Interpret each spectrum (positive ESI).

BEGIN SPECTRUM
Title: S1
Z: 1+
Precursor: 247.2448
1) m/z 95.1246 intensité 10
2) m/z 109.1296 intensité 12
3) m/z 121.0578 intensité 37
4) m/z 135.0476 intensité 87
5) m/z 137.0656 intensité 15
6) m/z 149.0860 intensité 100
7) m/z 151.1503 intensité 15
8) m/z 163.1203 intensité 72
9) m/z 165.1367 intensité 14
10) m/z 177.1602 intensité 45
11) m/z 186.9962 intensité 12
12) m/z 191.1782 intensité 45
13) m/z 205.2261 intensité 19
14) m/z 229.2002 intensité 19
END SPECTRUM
Ion formula C18H31+; adduct and structure open. This scan alone may not settle the call. Some main peaks are unassigned, so the spectrum may be mixed. RT 5111 s.

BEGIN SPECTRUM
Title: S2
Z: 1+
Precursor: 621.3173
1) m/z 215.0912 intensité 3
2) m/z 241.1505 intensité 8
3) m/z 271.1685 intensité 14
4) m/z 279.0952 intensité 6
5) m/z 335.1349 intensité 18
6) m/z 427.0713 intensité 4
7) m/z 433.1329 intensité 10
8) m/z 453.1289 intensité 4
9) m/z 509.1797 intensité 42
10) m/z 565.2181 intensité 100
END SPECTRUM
Ion formula C33H51O7P2+; adduct and structure open. This scan alone may not settle the call. Some main peaks are unassigned, so the spectrum may be mixed. RT 5114 s.

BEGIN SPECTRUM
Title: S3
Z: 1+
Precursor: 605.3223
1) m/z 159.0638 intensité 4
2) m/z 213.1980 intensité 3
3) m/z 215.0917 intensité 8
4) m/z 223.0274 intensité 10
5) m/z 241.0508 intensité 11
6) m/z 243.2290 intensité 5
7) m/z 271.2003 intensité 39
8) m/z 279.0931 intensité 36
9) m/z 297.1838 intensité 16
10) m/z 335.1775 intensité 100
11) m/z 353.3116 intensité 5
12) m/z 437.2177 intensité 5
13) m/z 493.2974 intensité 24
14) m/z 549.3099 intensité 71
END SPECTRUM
Likely Bis (2,4-di-tert-butylphenyl) pentaerythritol diphosphite, CC(C)(C)c1ccc(OP2OCC3(CO2)COP(Oc2ccc(C(C)(C)C)cc2C(C)(C)C)OC3)c(C(C)(C)C)c1 (C33H50O6P2, [M+H]+). This scan alone may not settle the call. RT 5150 s.
Candidates for C33H50O6P2 [M+H]+, with the chance of each: Bis (2,4-di-tert-butylphenyl) pentaerythritol diphosphite, CC(C)(C)c1ccc(OP2OCC3(CO2)COP(Oc2ccc(C(C)(C)C)cc2C(C)(C)C)OC3)c(C(C)(C)C)c1 (0.73); other (0.27)

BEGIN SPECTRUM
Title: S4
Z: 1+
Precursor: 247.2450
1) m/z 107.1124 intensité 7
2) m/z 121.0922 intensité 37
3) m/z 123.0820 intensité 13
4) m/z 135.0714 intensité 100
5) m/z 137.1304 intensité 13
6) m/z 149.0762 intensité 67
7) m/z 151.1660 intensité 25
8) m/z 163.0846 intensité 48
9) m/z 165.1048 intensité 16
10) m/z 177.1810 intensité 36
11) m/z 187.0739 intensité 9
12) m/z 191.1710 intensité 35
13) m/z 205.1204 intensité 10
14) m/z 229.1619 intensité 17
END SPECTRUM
Ion formula C18H31+; adduct and structure open. This scan alone may not settle the call. Some main peaks are unassigned, so the spectrum may be mixed. RT 5176 s.

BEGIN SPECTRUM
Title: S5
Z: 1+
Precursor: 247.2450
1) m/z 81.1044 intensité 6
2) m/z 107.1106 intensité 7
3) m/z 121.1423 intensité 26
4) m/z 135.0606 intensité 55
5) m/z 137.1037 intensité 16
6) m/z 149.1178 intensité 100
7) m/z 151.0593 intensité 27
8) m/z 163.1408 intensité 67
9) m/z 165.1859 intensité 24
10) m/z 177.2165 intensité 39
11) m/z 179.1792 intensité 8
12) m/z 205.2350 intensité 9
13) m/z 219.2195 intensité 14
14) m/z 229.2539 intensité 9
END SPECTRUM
Ion formula C18H31+; adduct and structure open. This scan alone may not settle the call. Some main peaks are unassigned, so the spectrum may be mixed. RT 5177 s.

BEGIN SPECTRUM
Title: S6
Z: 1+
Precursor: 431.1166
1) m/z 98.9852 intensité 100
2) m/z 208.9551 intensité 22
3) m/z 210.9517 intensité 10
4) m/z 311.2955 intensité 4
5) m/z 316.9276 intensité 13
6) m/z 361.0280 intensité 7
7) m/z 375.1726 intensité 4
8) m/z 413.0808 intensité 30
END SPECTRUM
Tentative formulas, best first: C18H24KN4O4S+, score 0.80. Top candidate: [M+K]+ of C18H24N4O4S. Assuming C18H24KN4O4S+: fragment formulas: 208.9551 C4H2KN4O2S+, 98.9852 C2H4KO2+. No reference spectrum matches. RT 5189 s.

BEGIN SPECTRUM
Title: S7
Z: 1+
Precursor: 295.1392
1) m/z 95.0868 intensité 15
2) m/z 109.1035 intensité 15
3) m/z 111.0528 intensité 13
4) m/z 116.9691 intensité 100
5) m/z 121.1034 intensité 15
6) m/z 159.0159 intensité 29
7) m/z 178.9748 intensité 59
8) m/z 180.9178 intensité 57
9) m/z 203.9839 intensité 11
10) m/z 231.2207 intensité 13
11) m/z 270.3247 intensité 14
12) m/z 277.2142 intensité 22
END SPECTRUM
Low-mass fragments fit 121.1034 C9H13+, 109.1035 C8H13+. Formula: undetermined. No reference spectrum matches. RT 5192 s.

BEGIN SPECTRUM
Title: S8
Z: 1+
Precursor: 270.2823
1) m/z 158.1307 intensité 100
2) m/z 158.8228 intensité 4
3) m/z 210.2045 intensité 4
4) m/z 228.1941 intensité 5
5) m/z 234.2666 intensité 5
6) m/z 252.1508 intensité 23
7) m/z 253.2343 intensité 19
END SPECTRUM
Ion formula probably C17H36NO+. This scan alone may not settle the call. Some main peaks are unassigned, so the spectrum may be mixed. RT 5202 s.

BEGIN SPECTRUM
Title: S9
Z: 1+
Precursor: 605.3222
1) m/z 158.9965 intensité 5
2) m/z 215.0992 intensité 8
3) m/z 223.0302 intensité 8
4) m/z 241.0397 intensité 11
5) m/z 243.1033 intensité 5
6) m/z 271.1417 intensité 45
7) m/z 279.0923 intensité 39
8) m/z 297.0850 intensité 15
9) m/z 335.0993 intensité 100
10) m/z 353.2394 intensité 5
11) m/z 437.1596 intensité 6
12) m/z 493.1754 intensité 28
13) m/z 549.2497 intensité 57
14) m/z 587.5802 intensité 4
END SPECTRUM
Likely Bis (2,4-di-tert-butylphenyl) pentaerythritol diphosphite, CC(C)(C)c1ccc(OP2OCC3(CO2)COP(Oc2ccc(C(C)(C)C)cc2C(C)(C)C)OC3)c(C(C)(C)C)c1 (C33H50O6P2, [M+H]+). This scan alone may not settle the call. RT 5217 s.
Candidates for C33H50O6P2 [M+H]+, with the chance of each: Bis (2,4-di-tert-butylphenyl) pentaerythritol diphosphite, CC(C)(C)c1ccc(OP2OCC3(CO2)COP(Oc2ccc(C(C)(C)C)cc2C(C)(C)C)OC3)c(C(C)(C)C)c1 (0.73); other (0.27)
Fragment ions: 223.0302 = C7H13O4P2+; 241.0397 = C7H15O5P2+; 335.0993 = C17H21O3P2+

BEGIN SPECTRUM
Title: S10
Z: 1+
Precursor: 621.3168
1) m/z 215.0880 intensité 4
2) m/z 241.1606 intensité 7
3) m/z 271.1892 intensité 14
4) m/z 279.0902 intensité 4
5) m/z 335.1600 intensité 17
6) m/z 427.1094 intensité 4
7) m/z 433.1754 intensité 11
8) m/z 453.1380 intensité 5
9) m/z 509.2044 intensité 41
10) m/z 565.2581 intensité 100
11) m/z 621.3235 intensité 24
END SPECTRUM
C33H51O7P2+; most likely C33H50O7P2 as [M+H]+. No structure assigned. This scan alone may not settle the call. RT 5248 s.
Candidates for C33H50O7P2 [M+H]+, with the chance of each: CC(C)(C)c1ccc(OP2OCC3(CO2)COP(=O)(Oc2ccc(C(C)(C)C)cc2C(C)(C)C)OC3)c(C(C)(C)C)c1 (0.29); CC(C)(C)c1ccc(OP2(=O)OCC3(CO2)COP(=O)(c2ccc(C(C)(C)C)cc2C(C)(C)C)OC3)c(C(C)(C)C)c1 (in silico) (0.03); other (0.68)
Fragment ions: 427.1094 = C19H25O7P2+; 433.1754 = C23H31O4P2+; 565.2581 = C29H43O7P2+ (loss of C4H8); 621.3235 = C33H51O7P2+ (precursor)

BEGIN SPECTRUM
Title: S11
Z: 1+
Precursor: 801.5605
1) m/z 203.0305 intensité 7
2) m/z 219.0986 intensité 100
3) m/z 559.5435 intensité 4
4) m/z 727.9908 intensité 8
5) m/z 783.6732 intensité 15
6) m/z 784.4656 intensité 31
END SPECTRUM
Tentatively Irganox 3114, CC(C)(C)c1cc(Cn2c(=O)n(Cc3cc(C(C)(C)C)c(O)c(C(C)(C)C)c3)c(=O)n(Cc3cc(C(C)(C)C)c(O)c(C(C)(C)C)c3)c2=O)cc(C(C)(C)C)c1O or a related isomer (C48H69N3O6, [M+NH4]+). This scan alone may not settle the call. RT 5252 s.
Candidates for C48H69N3O6 [M+NH4]+, with the chance of each: Irganox 3114, CC(C)(C)c1cc(Cn2c(=O)n(Cc3cc(C(C)(C)C)c(O)c(C(C)(C)C)c3)c(=O)n(Cc3cc(C(C)(C)C)c(O)c(C(C)(C)C)c3)c2=O)cc(C(C)(C)C)c1O (0.33); other (0.67)
Fragment ions: 203.0305 = C6H7N2O6+; 219.0986 = C8H15N2O5+

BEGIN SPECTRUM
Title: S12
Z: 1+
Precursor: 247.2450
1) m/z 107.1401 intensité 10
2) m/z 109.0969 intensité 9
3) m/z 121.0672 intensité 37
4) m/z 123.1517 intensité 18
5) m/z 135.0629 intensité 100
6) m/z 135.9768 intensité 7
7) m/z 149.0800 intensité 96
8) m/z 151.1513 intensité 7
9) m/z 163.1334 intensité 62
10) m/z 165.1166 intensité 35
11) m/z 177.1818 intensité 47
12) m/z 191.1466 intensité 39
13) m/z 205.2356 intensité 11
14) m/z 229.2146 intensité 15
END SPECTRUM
Ion formula C18H31+; adduct and structure open. This scan alone may not settle the call. Some main peaks are unassigned, so the spectrum may be mixed. RT 5313 s.

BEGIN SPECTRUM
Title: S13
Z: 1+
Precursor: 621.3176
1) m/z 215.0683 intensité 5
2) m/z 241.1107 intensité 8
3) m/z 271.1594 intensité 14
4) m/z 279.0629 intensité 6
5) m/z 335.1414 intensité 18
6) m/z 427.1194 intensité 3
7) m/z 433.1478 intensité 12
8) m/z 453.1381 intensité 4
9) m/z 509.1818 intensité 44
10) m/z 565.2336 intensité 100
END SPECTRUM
Ion formula C33H51O7P2+; adduct and structure open. This scan alone may not settle the call. Some main peaks are unassigned, so the spectrum may be mixed. RT 5315 s.

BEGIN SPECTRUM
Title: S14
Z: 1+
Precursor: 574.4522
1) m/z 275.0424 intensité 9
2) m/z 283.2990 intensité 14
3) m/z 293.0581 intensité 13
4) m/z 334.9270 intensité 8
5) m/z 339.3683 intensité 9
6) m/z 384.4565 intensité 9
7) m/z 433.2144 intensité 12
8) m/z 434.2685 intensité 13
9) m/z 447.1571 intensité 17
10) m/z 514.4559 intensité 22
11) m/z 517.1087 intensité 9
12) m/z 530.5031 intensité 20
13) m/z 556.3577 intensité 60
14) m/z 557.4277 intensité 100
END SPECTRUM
Ion formula probably C35H60NO5+. This scan alone may not settle the call. RT 5328 s.

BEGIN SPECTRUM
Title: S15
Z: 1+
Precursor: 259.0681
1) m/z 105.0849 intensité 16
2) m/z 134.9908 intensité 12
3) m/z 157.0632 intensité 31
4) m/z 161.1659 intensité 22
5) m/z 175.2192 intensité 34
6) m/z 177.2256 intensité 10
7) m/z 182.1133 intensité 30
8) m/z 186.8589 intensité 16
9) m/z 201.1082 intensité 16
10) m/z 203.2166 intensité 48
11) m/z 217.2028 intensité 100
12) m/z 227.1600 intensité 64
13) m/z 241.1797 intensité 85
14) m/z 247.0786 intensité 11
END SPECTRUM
Formula: undetermined. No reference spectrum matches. RT 5358 s.

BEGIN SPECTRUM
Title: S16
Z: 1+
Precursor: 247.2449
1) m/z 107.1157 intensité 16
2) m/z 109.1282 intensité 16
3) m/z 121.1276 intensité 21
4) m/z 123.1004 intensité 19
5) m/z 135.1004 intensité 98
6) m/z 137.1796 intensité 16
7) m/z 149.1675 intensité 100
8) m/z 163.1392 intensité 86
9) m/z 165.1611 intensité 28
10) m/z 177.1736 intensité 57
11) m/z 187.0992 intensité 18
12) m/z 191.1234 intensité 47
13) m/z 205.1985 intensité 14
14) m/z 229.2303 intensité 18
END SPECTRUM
Ion formula C18H31+; adduct and structure open. This scan alone may not settle the call. Some main peaks are unassigned, so the spectrum may be mixed. RT 5380 s.

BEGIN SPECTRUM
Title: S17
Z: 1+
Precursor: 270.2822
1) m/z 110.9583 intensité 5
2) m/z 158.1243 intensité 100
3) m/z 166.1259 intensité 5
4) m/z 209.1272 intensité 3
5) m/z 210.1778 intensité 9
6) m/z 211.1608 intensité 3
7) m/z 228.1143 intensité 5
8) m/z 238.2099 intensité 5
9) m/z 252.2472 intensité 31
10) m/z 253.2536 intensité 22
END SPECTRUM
Ion formula probably C17H36NO+. This scan alone may not settle the call. Some main peaks are unassigned, so the spectrum may be mixed. RT 5404 s.

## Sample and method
Source: Mus musculus
Instrument: LTQ Orbitrap Velos
Preparation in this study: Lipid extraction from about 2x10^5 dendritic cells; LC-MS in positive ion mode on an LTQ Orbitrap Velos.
Treatment: West Nile virus wild type (WNV-NY)
Material: dendritic cells
Method: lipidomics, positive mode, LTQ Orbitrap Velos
Time: 12 h
Dataset: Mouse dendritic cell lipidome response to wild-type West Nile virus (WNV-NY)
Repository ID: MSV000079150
